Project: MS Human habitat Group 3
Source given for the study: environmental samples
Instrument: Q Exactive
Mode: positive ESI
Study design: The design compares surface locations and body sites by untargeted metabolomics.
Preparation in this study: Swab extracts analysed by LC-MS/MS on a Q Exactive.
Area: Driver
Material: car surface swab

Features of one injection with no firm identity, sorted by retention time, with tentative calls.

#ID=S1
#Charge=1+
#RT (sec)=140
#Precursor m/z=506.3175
• 87.045 | 10000 [C4H7O2+]
• 89.060 | 3042 [C4H9O2+]
• 113.060 | 2168 [C6H9O2+]
• 133.086 | 2026 [C6H13O3+]
• 131.070 | 1356 [C6H11O3+]
• 175.097 | 736 [C8H15O4+]
• 177.112 | 540 [C8H17O4+]
• 88.048 | 523
• 95.050 | 513 [C6H7O+]
• 157.086 | 500 [C8H13O3+]
Tentative composition C21H48NO12+. Likely class: Organooxygen compounds.
Structure candidates for C21H44O12 [M+NH4]+, most likely first: OCCOCCOCC(COCCOCCO)(COCCOCCO)COCCOCCO, p=0.10 | COC(O)COCCOCCOCCOCCOCCOCCOCCOCCOCCO, p=0.05 | something else, p=0.85

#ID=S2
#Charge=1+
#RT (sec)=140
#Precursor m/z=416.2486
• 89.060 | 10000 [C4H9O2+]
• 133.086 | 7231 [C6H13O3+]
• 167.070 | 3442 [C9H11O3+]
• 371.227 | 2421 [C16H35O9+ (CH3NO lost)]
• 177.112 | 2375 [C8H17O4+]
• 181.049 | 1068 [C9H9O4+]
• 399.222 | 981 [C17H35O10+ (NH3 lost)]
• 117.055 | 901 [C5H9O3+]
• 205.107 | 830 [C9H17O5+]
• 134.089 | 721
• 173.060 | 718 [C11H9O2+]
• 87.045 | 681 [C4H7O2+]
• 372.231 | 572
• 90.063 | 547
C17H38NO10+; most likely C17H34O10 as [M+NH4]+. No structure assigned.
Structure candidates for C17H34O10 [M+NH4]+, most likely first: O=C(O)CCOCCOCCOCCOCCOCCOCCOCCO, p=0.17 | O=COCCOCCOCCOCCOCCOCCOCCOCCO (in silico), p=0.08 | something else, p=0.75

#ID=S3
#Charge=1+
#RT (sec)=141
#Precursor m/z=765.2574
• 765.257 | 10000 [precursor]
• 603.206 | 2372 [C28H36NaO13+]
• 249.112 | 1954 [C14H17O4+]
• 604.202 | 931 [C26H36O16+•]
• 181.052 | 800
• 182.091 | 742
• 602.210 | 550
• 219.103 | 371
• 440.150 | 299
• 250.119 | 285 [C14H18O4+•]
• 605.223 | 271
• 185.045 | 264 [C8H9O5+]
• 249.089 | 240 [C15H14NaO2+]
• 591.185 | 233 [C32H31O11+]
[M+Na]+ of C34H46O18; probably Eleutheroside E, COc1cc(C2OCC3C(c4cc(OC)c(OC5OC(CO)C(O)C(O)C5O)c(OC)c4)OCC23)cc(OC)c1OC1OC(CO)C(O)C(O)C1O or a near isomer. Likely class: Lignan glycosides.
Structure candidates for C34H46O18 [M+Na]+, most likely first: Eleutheroside E, COc1cc(C2OCC3C(c4cc(OC)c(OC5OC(CO)C(O)C(O)C5O)c(OC)c4)OCC23)cc(OC)c1OC1OC(CO)C(O)C(O)C1O, p=0.75 | something else, p=0.25

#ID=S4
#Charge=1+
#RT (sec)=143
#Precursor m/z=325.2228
• 175.039 | 10000
• 133.086 | 4951 [C6H13O3+]
• 115.076 | 4644 [C6H11O2+]
• 75.045 | 4270 [C3H7O2+]
• 173.117 | 1958 [C9H17O3+]
• 191.128 | 1885 [C9H19O4+]
• 163.039 | 1720
• 113.060 | 1677 [C6H9O2+]
• 99.081 | 1641 [C6H11O+]
• 97.065 | 1613 [C6H9O+]
• 147.044 | 1493
• 205.049 | 1423
• 181.049 | 1272
• 123.044 | 1252 [C7H7O2+]
C15H33O7+; most likely C15H32O7 as [M+H]+. No structure assigned. A better scan would help confirm this.

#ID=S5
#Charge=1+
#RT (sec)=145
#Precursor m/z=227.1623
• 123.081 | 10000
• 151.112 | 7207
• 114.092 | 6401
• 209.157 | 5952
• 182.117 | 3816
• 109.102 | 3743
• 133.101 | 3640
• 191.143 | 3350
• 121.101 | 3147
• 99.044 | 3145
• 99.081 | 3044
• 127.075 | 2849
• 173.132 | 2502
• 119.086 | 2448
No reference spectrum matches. Formula: undetermined. Small ions: 151.112 C10H15O+, 127.075 C7H11O2+.

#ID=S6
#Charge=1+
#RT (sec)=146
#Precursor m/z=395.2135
• 395.215 | 10000 [precursor]
• 267.168 | 1661 [C12H24N2NaO3+]
• 268.171 | 266
• 137.060 | 193 [C8H9O2+]
• 87.045 | 165 [C4H7O2+]
• 95.051 | 121
• 109.066 | 100
• 135.082 | 95
• 267.142 | 92
• 125.061 | 86
• 151.040 | 86
• 95.087 | 85
• 151.078 | 84
• 121.066 | 83
Tentative composition C18H32N2NaO6+. This ion alone may not settle the call.

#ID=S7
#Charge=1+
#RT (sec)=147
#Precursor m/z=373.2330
• 210.149 | 10000 [C12H20NO2+]
• 337.212 | 3103 [C18H29N2O4+ (2 H2O lost)]
• 182.154 | 2917 [C11H20NO+]
• 355.222 | 2502 [C18H31N2O5+ (H2O lost)]
• 228.159 | 2477 [C12H22NO3+ (*CCCCCCNC(=O)CCCCC(=O)O)]
• 211.152 | 1639
• 100.112 | 1635 [C6H14N+]
• 128.071 | 1284 [C6H10NO2+]
• 373.233 | 972 [precursor]
• 338.215 | 824
• 111.044 | 795 [C6H7O2+]
• 356.226 | 685
• 227.175 | 648 [C12H23N2O2+]
• 140.071 | 615 [C7H10NO2+]
Likely O=C(O)CCCCC(=O)NCCCCCCNC(=O)CCCCC(=O)O (C18H32N2O6, [M+H]+).
Structure candidates for C18H32N2O6 [M+H]+, most likely first: O=C(O)CCCCC(=O)NCCCCCCNC(=O)CCCCC(=O)O, p=0.76 | something else, p=0.24

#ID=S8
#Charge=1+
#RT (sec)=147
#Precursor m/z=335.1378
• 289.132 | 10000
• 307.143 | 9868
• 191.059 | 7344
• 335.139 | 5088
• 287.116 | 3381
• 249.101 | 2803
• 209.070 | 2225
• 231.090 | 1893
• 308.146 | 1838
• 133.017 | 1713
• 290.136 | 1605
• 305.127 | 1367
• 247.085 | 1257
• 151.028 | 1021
Likely metal adduct ion.

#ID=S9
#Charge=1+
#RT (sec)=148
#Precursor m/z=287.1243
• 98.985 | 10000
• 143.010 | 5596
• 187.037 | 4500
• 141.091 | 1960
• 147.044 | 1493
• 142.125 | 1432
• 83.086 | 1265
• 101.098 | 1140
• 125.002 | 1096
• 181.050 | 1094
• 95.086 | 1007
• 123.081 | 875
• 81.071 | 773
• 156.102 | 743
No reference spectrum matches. Formula: undetermined. Small ions: 156.102 C8H14NO2+, 141.091 C8H13O2+, 123.081 C8H11O+, 95.086 C7H11+, 83.086 C6H11+, 81.071 C6H9+.

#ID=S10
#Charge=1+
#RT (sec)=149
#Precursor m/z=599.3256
• 249.112 | 10000 [C14H17O4+]
• 599.325 | 3530 [precursor]
• 567.298 | 2426 [C24H48NaO13+ (CH4O lost)]
• 250.116 | 1122
• 568.302 | 764
• 187.076 | 445 [C12H11O2+]
Tentative composition C25H52NaO14+. This ion alone may not settle the call.

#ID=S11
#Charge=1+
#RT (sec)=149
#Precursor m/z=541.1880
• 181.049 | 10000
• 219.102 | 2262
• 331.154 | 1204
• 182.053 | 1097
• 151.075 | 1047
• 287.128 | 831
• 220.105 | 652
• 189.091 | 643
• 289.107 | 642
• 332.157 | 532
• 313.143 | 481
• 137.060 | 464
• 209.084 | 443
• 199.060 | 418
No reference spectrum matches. Candidate ion formulas, none certain: C20H33N2O15+, score 0.23.

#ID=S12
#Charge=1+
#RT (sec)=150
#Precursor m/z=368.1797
• 236.139 | 10000 [C12H18N3O2+]
• 218.129 | 4094 [C12H16N3O+]
• 237.143 | 1759
• 219.132 | 649
• 148.051 | 623 [C7H6N3O+]
• 99.044 | 439 [C5H7O2+]
C17H26N3O6+; most likely C17H25N3O6 as [M+H]+. No structure assigned. Likely class: Pyrimidine nucleosides.
Structure candidates for C17H25N3O6 [M+H]+, most likely first: CCCCCC(O)c1cnc2ccn(C3OC(CO)C(O)C3O)c(=O)n12 (in silico), p=0.15 | something else, p=0.85

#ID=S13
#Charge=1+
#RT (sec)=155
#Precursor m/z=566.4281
• 566.427 | 10000 [precursor]
• 548.417 | 4026 [C30H54N5O4+ (H2O lost)]
• 114.092 | 4021 [C6H12NO+]
• 209.165 | 3445 [C12H21N2O+]
• 322.248 | 2559 [C18H32N3O2+]
• 435.333 | 1895 [C24H43N4O3+]
• 549.419 | 1770
• 228.159 | 1531 [C12H22NO3+]
• 226.191 | 1117 [C12H24N3O+]
• 96.081 | 1038 [C6H10N+]
• 453.343 | 621 [C24H45N4O4+]
• 339.276 | 620 [C18H35N4O2+]
• 323.253 | 590
• 436.336 | 589
Tentatively O=C1CCCCCNC(=O)CCCCCNC(=O)CCCCCNC(=O)CCCCCNC(=O)CCCCCN1 (C30H55N5O5, [M+H]+).
Structure candidates for C30H55N5O5 [M+H]+, most likely first: O=C1CCCCCNC(=O)CCCCCNC(=O)CCCCCNC(=O)CCCCCNC(=O)CCCCCN1, p=0.57 | something else, p=0.43

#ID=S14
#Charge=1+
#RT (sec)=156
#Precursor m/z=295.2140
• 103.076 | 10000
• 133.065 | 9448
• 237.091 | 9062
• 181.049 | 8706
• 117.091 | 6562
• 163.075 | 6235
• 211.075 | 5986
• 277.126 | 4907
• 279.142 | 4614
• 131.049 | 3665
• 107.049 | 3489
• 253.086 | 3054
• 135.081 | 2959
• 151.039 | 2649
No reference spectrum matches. Formula: undetermined. Small ions: 117.091 C6H13O2+, 103.076 C5H11O2+.

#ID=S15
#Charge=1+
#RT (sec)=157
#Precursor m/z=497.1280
• 181.049 | 10000 [C9H9O4+]
• 177.055 | 2227 [C10H9O3+]
• 182.053 | 1100
• 234.112 | 1074
• 322.212 | 1008
• 325.091 | 674 [C15H17O8+]
• 199.060 | 522 [C9H11O5+]
• 145.028 | 508 [C9H5O2+]
• 155.070 | 430 [C8H11O3+]
C22H25O13+; most likely C22H24O13 as [M+H]+. No structure assigned. Likely class: Tannins.
Structure candidates for C22H24O13 [M+H]+, most likely first: COc1cc(C(=O)OCC2OC(Oc3ccc(O)c(C(=O)O)c3)C(O)C(O)C2O)cc(OC)c1O, p=0.26 | something else, p=0.74

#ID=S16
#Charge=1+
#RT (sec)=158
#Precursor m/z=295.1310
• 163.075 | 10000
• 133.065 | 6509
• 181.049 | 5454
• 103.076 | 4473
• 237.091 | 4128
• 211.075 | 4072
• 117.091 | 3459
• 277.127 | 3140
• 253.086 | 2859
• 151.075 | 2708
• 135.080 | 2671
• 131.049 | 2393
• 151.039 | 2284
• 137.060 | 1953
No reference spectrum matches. Formula: undetermined. Small ions: 117.091 C6H13O2+, 103.076 C5H11O2+.

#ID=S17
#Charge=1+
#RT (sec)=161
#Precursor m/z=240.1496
• 240.149 | 10000 [precursor]
• 133.076 | 1956 [C8H9N2+]
• 108.081 | 1909 [C7H10N+]
• 223.123 | 694 [C15H15N2+ (NH3 lost)]
• 106.065 | 457 [C7H8N+]
• 97.065 | 446
• 159.080 | 407
• 187.075 | 395
• 99.044 | 390
• 205.086 | 376
• 123.081 | 367
• 163.076 | 242
• 177.091 | 238
• 205.122 | 234
[M+H]+ of C15H17N3; a weak lead is Ditolylguanidine, Cc1ccccc1N=C(N)Nc1ccccc1C or something close to it.
Structure candidates for C15H17N3 [M+H]+, most likely first: Ditolylguanidine, Cc1ccccc1N=C(N)Nc1ccccc1C, p=0.25 | something else, p=0.75

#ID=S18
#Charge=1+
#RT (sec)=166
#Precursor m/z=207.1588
• 89.060 | 10000 [C4H9O2+]
• 177.055 | 3547
• 191.070 | 1896
• 149.060 | 1781
• 101.097 | 1476 [C6H13O+]
• 133.086 | 1376 [C6H13O3+ (C4H10O lost)]
• 145.028 | 1211
• 121.065 | 1101
• 151.097 | 940 [C6H15O4+ (C4H8 lost)]
• 103.055 | 602
• 131.049 | 585
• 83.086 | 580 [C6H11+]
• 181.086 | 537
• 90.063 | 516
[M+H]+ of C10H22O4; a weak lead is Triethylene glycol monobutyl ether, CCCCOCCOCCOCCO or something close to it. Likely class: Organooxygen compounds.
Structure candidates for C10H22O4 [M+H]+, most likely first: Triethylene glycol monobutyl ether, CCCCOCCOCCOCCO, p=0.26 | something else, p=0.74

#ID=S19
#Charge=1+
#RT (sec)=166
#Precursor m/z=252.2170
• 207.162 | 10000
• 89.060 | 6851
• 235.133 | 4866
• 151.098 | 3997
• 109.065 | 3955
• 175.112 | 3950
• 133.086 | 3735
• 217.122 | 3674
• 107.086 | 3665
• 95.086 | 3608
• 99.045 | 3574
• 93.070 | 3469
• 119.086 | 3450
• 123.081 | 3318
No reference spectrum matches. Formula: undetermined.

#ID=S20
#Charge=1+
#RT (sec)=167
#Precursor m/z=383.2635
• 133.086 | 10000 [C6H13O3+]
• 75.045 | 5791 [C3H7O2+]
• 115.076 | 5513 [C6H11O2+]
• 89.060 | 4885 [C4H9O2+]
• 173.117 | 3674 [C9H17O3+]
• 191.128 | 2522 [C9H19O4+]
• 117.091 | 2515 [C6H13O2+]
• 99.081 | 2487 [C6H11O+]
• 113.060 | 2448 [C6H9O2+]
• 97.065 | 2397 [C6H9O+]
• 99.044 | 2285 [C5H7O2+]
• 87.045 | 1653 [C4H7O2+]
• 109.065 | 1504 [C7H9O+]
• 137.060 | 1240 [C8H9O2+]
[M+H]+ of C18H38O8; a weak lead is CC(O)COC(C)COCC(COCC(C)OC(C)CO)OCC(C)O or something close to it.

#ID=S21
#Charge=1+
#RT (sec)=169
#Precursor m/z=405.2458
• 405.246 | 10000 [precursor]
• 89.060 | 503 [C4H9O2+]
• 133.086 | 299 [C6H13O3+]
• 389.194 | 132
• 87.045 | 102 [C4H7O2+]
• 260.150 | 102
• 80.055 | 97
• 167.070 | 91 [C9H11O3+]
• 99.044 | 77 [C5H7O2+]
• 177.112 | 72 [C8H17O4+]
• 109.066 | 71
• 107.086 | 58 [C8H11+]
• 102.068 | 58
• 114.092 | 58
C18H38NaO8+; most likely C18H38O8 as [M+Na]+. No structure assigned. Likely class: Organooxygen compounds. This ion alone may not settle the call.

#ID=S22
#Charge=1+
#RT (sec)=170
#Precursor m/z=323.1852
• 117.091 | 10000 [C6H13O2+]
• 309.227 | 4438
• 175.133 | 3484 [C9H19O3+]
• 115.076 | 1377 [C6H11O2+]
• 99.045 | 933 [C5H7O2+]
• 99.081 | 665 [C6H11O+]
• 233.174 | 638
• 123.081 | 607 [C8H11O+]
• 125.096 | 592 [C8H13O+]
• 109.065 | 535 [C7H9O+]
• 107.086 | 505 [C8H11+]
• 193.143 | 498 [C9H21O4+]
• 85.065 | 440 [C5H9O+]
• 97.065 | 439 [C6H9O+]
Tentative composition C18H27O5+.

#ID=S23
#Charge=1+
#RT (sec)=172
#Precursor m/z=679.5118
• 679.511 | 10000 [precursor]
• 210.149 | 4067 [C12H20NO2+]
• 209.165 | 3606 [C12H21N2O+]
• 100.112 | 3250 [C6H14N+]
• 661.501 | 1582 [C36H65N6O5+ (H2O lost)]
• 182.154 | 965 [C11H20NO+]
• 89.060 | 954
• 336.227 | 813
• 326.280 | 765
• 662.503 | 751
• 226.191 | 727 [C12H24N3O+]
• 452.360 | 598 [C24H46N5O3+]
• 133.086 | 598
• 211.152 | 562
[M+H]+ of C36H66N6O6; a weak lead is O=C1CCCCC(=O)NCCCCCCNC(=O)CCCCC(=O)NCCCCCCNC(=O)CCCCC(=O)NCCCCCCN1 or something close to it. Likely class: Lactams.
Structure candidates for C36H66N6O6 [M+H]+, most likely first: O=C1CCCCC(=O)NCCCCCCNC(=O)CCCCC(=O)NCCCCCCNC(=O)CCCCC(=O)NCCCCCCN1, p=0.35 | something else, p=0.65

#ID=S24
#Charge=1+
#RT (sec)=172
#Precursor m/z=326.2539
• 117.091 | 10000 [C6H13O2+]
• 309.227 | 3801 [C15H33O6+ (NH3 lost)]
• 175.133 | 3425 [C9H19O3+]
• 115.076 | 992 [C6H11O2+]
• 310.230 | 930
• 118.094 | 892
• 233.174 | 651 [C12H25O4+ (C3H11NO2 lost)]
• 99.081 | 538 [C6H11O+]
• 125.096 | 474 [C8H13O+]
• 99.044 | 439 [C5H7O2+]
• 193.143 | 428 [C9H21O4+]
• 176.136 | 401
C15H36NO6+; most likely C15H32O6 as [M+NH4]+. No structure assigned.
Structure candidates for C15H32O6 [M+NH4]+, most likely first: OCCCOCCCOCCCOCCCOCCCO, p=0.24 | PPG (5), CC(O)COC(C)COC(C)COC(C)COC(C)CO, p=0.07 | something else, p=0.69

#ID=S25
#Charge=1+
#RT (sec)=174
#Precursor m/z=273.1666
• 273.167 | 10000 [precursor]
• 107.049 | 1169 [C7H7O+]
• 181.049 | 366
• 169.050 | 175
• 99.045 | 108 [C5H7O2+]
• 95.086 | 95 [C7H11+]
• 237.028 | 84
• 107.086 | 84 [C8H11+]
• 219.017 | 68
• 109.065 | 67 [C7H9O+]
• 95.049 | 66 [C6H7O+]
• 119.086 | 65 [C9H11+]
• 81.070 | 62 [C6H9+]
• 145.101 | 61 [C11H13+]
C12H26NaO5+; most likely C12H26O5 as [M+Na]+. No structure assigned. Likely class: Organooxygen compounds. This ion alone may not settle the call.

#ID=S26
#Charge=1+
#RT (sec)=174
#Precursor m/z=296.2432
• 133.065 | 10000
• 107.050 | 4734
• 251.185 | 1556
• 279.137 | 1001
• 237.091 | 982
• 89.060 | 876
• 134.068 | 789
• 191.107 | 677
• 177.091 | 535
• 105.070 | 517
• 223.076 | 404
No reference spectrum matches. Formula: undetermined. Mass differences fit C2H7N to 251.185. Small ions: 89.060 C4H9O2+.

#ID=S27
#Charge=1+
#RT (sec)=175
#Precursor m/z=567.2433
• 181.050 | 10000 [C9H9O4+]
• 182.053 | 1069
• 199.060 | 818 [C9H11O5+]
• 207.138 | 783 [C13H19O2+]
• 149.096 | 505 [C10H13O+]
• 325.091 | 452 [C15H17O8+]
• 155.070 | 448 [C8H11O3+]
• 343.102 | 425 [C15H19O9+]
Tentative composition C28H39O12+.

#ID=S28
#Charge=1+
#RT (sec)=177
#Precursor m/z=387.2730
• 205.131 | 10000 [C10H18N2NaO+]
• 178.120 | 1324 [C9H17NNaO+]
• 206.134 | 1284
• 181.050 | 831
The ion is C20H36N4NaO2+. A better scan would help confirm this.

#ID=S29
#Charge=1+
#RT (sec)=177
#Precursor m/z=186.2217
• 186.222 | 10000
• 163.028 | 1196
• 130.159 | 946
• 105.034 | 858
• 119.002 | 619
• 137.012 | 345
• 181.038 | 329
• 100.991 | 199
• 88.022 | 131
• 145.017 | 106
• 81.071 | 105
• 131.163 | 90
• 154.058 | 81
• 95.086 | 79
Tentative composition C12H28N+.
